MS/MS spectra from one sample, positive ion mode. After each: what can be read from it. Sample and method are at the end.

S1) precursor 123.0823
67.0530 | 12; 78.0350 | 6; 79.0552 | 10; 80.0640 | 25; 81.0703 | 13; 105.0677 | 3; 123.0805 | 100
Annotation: The ion is C8H11O+. This scan alone may not settle the call. RT 143 s.

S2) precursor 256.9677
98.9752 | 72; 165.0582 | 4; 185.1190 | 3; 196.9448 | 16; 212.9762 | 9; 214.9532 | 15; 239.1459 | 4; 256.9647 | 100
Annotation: Reads as inorganic or metal-containing ion. (p = 0.80). RT 103 s.

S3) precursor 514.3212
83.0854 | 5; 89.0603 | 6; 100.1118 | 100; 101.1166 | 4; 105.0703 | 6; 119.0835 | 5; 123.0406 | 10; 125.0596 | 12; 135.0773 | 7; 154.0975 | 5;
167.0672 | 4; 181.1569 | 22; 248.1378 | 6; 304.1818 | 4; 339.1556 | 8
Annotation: Best ion formula, uncertain: C30H44NO6+. This scan alone may not settle the call. (p = 0.78). RT 162 s.
Fragment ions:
- 83.0854 C6H11+
- 100.1118 C6H14N+
- 105.0703 C8H9+
- 125.0596 C7H9O2+

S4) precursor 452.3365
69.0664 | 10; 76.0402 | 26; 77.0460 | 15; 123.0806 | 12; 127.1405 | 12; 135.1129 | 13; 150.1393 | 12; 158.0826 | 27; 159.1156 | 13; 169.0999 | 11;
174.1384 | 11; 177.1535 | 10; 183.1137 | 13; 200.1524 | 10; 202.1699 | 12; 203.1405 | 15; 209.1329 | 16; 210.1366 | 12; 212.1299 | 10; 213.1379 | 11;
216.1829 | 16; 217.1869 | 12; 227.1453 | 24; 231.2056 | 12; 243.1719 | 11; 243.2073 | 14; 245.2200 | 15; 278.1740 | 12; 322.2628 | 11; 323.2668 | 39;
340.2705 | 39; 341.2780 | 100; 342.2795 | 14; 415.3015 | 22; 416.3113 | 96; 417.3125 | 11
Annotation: Neutral losses: 2 H2O to 416.3113. Low-mass fragments fit 123.0806 C8H11O+, 76.0402 C2H6NO2+. Formula: undetermined. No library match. RT 101 s.

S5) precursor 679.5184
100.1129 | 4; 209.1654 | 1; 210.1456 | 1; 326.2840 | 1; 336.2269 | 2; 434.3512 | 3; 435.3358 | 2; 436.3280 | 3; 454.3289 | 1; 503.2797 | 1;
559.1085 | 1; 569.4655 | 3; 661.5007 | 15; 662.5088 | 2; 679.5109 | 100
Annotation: Tentatively O=C1CCCCC(=O)NCCCCCCNC(=O)CCCCC(=O)NCCCCCCNC(=O)CCCCC(=O)NCCCCCCN1 (C36H66N6O6, [M+H]+). This scan alone may not settle the call. (p = 0.59). RT 60 s.
Possible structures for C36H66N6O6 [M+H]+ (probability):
- 59% O=C1CCCCC(=O)NCCCCCCNC(=O)CCCCC(=O)NCCCCCCNC(=O)CCCCC(=O)NCCCCCCN1
- 41% not listed
Fragment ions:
- 100.1129 C6H14N+
- 209.1654 C12H21N2O+
- 210.1456 C7H20N3O4+
- 326.2840 C23H36N+
- 336.2269 C18H30N3O3+
- 434.3512 C24H44N5O2+
- 435.3358 C26H45NO4+•
- 436.3280 C23H42N5O3+
- 454.3289 C24H44N3O5+
- 661.5007 C36H65N6O5+ loss of H2O
- 662.5088 C36H66N6O5+•
- 679.5109 C36H67N6O6+ (precursor)

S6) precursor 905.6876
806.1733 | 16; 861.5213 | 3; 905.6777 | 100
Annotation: Best ion formula, uncertain: C48H89N8O8+. This ion alone may not settle the call. RT 54 s.

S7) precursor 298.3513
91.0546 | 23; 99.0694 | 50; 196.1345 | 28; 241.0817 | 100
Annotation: Best ion formula, uncertain: C20H44N+. This scan alone may not settle the call. RT 168 s.

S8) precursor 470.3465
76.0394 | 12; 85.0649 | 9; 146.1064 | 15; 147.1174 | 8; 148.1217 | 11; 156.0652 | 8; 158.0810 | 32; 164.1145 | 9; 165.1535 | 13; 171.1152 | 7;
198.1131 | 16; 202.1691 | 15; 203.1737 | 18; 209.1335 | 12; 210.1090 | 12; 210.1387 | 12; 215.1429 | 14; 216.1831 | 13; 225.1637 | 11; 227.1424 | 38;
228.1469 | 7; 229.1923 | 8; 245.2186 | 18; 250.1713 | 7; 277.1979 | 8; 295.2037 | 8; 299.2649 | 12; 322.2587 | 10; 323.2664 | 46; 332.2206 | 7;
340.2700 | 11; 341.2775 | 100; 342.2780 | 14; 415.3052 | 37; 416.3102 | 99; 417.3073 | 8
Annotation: Neutral losses: 3 H2O to 416.3102. Low-mass fragments fit 147.1174 C11H15+, 76.0394 C2H6NO2+. Formula: undetermined. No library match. RT 89 s.

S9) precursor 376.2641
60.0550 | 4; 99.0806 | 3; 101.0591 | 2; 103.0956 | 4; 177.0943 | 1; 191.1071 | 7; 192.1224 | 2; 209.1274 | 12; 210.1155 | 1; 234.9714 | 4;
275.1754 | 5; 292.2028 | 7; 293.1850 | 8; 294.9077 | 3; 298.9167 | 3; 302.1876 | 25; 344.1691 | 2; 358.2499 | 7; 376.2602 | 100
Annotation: Tentatively CC(C)(C)C(=O)Nc1cc(NC(=O)C(C)(C)C)cc(NC(=O)C(C)(C)C)c1 (C21H33N3O3, [M+H]+). (p = 0.62). RT 149 s.
Possible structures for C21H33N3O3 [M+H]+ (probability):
- 62% CC(C)(C)C(=O)Nc1cc(NC(=O)C(C)(C)C)cc(NC(=O)C(C)(C)C)c1
- 4% N-[3,5-bis(2-methylbutanoylamino)phenyl]-2-methylbutanamide, CCC(C)C(=O)Nc1cc(NC(=O)C(C)CC)cc(NC(=O)C(C)CC)c1
- 34% not listed
Fragment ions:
- 99.0806 C6H11O+
- 101.0591 C5H9O2+
- 191.1071 C12H15O2+
- 209.1274 C11H17N2O2+
- 275.1754 C16H23N2O2+
- 292.2028 C16H26N3O2+ loss of C5H8O
- 293.1850 C16H25N2O3+ loss of C5H9N
- 358.2499 C21H32N3O2+ loss of H2O
- 376.2602 C21H34N3O3+ (precursor)

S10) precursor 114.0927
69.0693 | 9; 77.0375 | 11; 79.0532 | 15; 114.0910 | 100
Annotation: The ion is C6H12NO+. This scan alone may not settle the call. (p = 0.96). RT 52 s.
Fragment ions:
- 69.0693 C5H9+ loss of CH3NO
- 79.0532 C6H7+ loss of H2O + NH3
- 114.0910 C6H12NO+ (precursor)

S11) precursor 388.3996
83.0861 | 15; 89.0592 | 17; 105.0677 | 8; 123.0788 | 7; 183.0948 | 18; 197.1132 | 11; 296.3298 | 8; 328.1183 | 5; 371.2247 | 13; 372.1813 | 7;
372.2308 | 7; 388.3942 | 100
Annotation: Best ion formula, uncertain: C27H50N+. This scan alone may not settle the call. RT 148 s.

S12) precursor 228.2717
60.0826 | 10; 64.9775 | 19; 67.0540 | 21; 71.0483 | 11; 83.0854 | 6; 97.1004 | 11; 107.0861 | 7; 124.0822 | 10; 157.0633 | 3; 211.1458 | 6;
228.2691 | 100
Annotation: Best ion formula, uncertain: C15H34N+. This scan alone may not settle the call. RT 154 s.

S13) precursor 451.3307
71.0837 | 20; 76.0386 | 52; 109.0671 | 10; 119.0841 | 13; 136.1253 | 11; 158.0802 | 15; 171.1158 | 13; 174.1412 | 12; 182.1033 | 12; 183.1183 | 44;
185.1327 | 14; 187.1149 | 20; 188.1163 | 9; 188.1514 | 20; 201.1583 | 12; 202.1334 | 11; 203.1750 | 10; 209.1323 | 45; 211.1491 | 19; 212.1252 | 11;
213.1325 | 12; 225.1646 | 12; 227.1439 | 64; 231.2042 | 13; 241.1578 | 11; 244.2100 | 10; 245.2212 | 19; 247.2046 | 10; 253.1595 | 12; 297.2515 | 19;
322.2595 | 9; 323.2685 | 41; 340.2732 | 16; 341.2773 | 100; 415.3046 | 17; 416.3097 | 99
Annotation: Neutral losses: 2 H2O to 415.3046. Low-mass fragments fit 76.0386 C2H6NO2+. Formula: undetermined. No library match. RT 96 s.

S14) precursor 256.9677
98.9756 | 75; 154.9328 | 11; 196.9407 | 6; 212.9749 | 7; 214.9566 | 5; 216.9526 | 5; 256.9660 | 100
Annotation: Reads as inorganic or metal-containing ion. (p = 0.80). RT 55 s.

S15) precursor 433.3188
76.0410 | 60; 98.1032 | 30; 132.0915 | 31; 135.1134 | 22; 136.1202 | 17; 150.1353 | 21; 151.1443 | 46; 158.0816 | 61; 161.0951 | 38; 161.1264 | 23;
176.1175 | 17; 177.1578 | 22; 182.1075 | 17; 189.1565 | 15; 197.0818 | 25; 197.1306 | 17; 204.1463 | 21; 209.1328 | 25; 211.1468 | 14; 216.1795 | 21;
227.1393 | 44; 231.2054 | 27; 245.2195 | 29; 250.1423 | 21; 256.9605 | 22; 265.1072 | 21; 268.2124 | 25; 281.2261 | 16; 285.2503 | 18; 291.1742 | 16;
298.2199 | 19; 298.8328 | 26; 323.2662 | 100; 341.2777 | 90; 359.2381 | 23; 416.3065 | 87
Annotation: Low-mass fragments fit 158.0816 C7H12NO3+. Formula: undetermined. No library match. RT 93 s.

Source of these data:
MS platform: 6560 Q-TOF LC/MS
Preparation in this study: Lipid extraction of zebrafish liver; LC-MS/MS on an Agilent 6560 ion mobility Q-TOF, MS2 acquisition of pooled QC samples.
Study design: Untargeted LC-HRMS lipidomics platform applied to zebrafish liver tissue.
Run type: pooled QC
Title: Lipidomics of zebrafish liver tissues
Tags: lipidomics
